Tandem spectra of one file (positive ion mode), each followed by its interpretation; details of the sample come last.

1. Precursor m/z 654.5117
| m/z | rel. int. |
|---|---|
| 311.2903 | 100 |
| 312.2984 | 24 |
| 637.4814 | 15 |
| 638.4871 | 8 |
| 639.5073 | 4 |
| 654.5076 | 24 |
Likely CCCCCCCCCCCCCCCCCC(=O)OCCOCCOCCOCCOCCOCCOCCOCCO or a close isomer (C34H68O10, [M+NH4]+). Class: Fatty Acyls. Confidence 0.71. RT = 2004 s.
Structure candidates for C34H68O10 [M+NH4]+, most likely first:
CCCCCCCCCCCCCCCCCC(=O)OCCOCCOCCOCCOCCOCCOCCOCCO (0.71)
none of these (0.29)
Fragment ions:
654.5076 C34H72NO10+ (precursor)
638.4871 C33H68NO10+ loss of CH4
637.4814 C34H69O10+ loss of NH3
311.2903 C20H39O2+

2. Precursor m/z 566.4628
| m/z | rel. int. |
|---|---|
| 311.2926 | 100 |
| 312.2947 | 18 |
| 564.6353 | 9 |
[M+NH4]+ of C30H60O8; a weak lead is CCCCCCCCCCCCCCCCCC(=O)OCCOCCOCCOCCOCCOCCO or something close to it. Class: Fatty Acyls. This scan alone may not settle the call. Confidence 0.66. RT = 2009 s.
Structure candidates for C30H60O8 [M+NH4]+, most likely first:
CCCCCCCCCCCCCCCCCC(=O)OCCOCCOCCOCCOCCOCCO (0.66)
none of these (0.34)
Fragment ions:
311.2926 C20H39O2+

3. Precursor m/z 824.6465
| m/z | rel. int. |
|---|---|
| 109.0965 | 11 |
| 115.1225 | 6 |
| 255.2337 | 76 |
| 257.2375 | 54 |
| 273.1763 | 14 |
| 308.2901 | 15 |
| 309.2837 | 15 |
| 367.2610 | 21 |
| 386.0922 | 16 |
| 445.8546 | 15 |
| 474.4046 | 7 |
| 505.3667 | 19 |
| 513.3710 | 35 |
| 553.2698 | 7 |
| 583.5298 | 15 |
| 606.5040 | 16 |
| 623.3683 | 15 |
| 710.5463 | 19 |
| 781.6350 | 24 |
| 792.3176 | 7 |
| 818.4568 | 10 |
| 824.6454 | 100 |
Losses from the precursor: HNCO to 781.6350. By mass alone: 115.1225 C6H15N2+. RT = 2013 s

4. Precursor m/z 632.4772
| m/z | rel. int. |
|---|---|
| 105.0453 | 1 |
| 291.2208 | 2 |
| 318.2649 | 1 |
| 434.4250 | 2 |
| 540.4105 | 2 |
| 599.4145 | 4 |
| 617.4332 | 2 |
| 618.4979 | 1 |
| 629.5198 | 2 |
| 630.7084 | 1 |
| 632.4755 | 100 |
Ion formula probably C32H67NNaO9+. This ion alone may not settle the call. RT = 2013 s

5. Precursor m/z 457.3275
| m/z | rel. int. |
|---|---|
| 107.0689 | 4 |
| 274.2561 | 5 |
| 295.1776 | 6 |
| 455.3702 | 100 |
Ion formula probably C24H50KO5+. This ion alone may not settle the call. Some main peaks are unassigned, so the spectrum may be mixed. RT = 2025 s

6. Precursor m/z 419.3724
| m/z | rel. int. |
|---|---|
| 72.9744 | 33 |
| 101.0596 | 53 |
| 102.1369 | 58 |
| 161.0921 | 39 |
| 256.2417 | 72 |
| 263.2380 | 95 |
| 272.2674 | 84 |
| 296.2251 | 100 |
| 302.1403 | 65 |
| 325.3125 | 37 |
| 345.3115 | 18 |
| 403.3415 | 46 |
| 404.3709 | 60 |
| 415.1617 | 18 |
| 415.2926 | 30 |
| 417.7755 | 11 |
Ion formula probably C24H51O5+. This ion alone may not settle the call. RT = 2031 s

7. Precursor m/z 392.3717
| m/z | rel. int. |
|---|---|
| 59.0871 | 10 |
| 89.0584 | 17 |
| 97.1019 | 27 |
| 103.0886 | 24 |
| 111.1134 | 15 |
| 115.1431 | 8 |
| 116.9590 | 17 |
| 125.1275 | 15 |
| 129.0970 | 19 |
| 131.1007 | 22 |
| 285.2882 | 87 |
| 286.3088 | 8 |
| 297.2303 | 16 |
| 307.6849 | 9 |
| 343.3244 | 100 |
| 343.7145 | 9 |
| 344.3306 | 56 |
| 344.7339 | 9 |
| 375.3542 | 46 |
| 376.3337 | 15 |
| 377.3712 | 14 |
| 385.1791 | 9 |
By mass alone: 97.1019 C7H13+, 89.0584 C4H9O2+, 59.0871 C4H11+. Often a marker: 89.0584 (polyethylene glycol unit); isomers are possible. RT = 2043 s

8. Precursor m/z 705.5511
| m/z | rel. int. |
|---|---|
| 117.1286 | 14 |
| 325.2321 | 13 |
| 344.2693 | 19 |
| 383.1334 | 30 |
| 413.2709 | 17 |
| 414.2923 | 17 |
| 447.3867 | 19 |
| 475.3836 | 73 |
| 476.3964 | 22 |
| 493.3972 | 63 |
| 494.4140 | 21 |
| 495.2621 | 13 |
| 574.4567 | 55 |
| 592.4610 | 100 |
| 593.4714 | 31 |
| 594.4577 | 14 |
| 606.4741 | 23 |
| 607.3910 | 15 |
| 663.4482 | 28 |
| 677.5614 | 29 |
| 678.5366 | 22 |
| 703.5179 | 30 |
Losses from the precursor: HCN to 678.5366. By mass alone: 117.1286 C7H17O+. RT = 2045 s

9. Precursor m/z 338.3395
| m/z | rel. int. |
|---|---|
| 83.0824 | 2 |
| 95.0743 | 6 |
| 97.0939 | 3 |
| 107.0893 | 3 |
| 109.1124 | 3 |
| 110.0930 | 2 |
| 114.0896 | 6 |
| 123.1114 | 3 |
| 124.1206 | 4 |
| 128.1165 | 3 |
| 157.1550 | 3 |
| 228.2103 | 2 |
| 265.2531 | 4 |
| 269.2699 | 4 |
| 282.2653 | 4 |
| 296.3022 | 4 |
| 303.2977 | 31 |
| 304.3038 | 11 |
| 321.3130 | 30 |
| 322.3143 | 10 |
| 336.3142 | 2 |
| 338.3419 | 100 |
Ion formula probably C22H44NO+. RT = 2049 s

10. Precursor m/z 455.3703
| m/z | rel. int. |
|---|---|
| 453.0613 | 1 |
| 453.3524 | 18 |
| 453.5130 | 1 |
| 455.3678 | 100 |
Tentative formulas, best first: C27H51O5+ (score 0.11, explains 50%). RT = 2050 s

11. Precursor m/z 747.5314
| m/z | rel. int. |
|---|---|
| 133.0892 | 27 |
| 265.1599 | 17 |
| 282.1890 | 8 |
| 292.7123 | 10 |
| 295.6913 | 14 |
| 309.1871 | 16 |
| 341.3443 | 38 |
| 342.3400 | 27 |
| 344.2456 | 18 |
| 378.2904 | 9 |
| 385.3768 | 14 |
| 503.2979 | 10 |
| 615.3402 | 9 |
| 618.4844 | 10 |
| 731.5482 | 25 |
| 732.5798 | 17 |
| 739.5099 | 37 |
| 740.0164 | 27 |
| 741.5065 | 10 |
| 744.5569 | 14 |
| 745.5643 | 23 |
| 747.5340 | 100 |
Losses from the precursor: C5H7NO3 to 618.4844. RT = 2059 s

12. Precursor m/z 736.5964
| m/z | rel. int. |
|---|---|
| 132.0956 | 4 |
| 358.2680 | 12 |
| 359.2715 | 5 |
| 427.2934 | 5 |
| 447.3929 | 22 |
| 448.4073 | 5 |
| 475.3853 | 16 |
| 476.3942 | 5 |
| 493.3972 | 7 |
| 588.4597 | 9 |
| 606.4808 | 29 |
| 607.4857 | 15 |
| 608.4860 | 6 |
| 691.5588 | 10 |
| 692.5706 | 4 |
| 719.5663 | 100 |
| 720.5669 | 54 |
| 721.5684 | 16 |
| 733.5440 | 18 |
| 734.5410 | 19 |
Tentative formulas, best first: C46H78N3O4+ (score 0.18, explains 86%). Losses from the precursor: NH3 to 719.5663. RT = 2081 s

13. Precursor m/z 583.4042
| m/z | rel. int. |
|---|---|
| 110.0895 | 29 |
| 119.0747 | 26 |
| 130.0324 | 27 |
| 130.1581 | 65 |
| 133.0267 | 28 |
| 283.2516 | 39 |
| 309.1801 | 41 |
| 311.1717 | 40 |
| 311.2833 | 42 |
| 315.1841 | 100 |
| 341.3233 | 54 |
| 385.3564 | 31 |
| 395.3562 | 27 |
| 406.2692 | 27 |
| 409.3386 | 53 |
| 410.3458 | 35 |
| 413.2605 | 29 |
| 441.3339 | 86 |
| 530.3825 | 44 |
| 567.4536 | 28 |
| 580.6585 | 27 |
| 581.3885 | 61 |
By mass alone: 130.1581 C8H20N+. RT = 2093 s

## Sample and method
Source: Bacteria (unidentified marine isolate)
Acquired on: micrOTOF-Q II
Material: bacterial culture extract
Method: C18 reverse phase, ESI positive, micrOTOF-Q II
Medium: A1 liquid medium
Insecticidal activity class: C
Extract: ethyl acetate
Project: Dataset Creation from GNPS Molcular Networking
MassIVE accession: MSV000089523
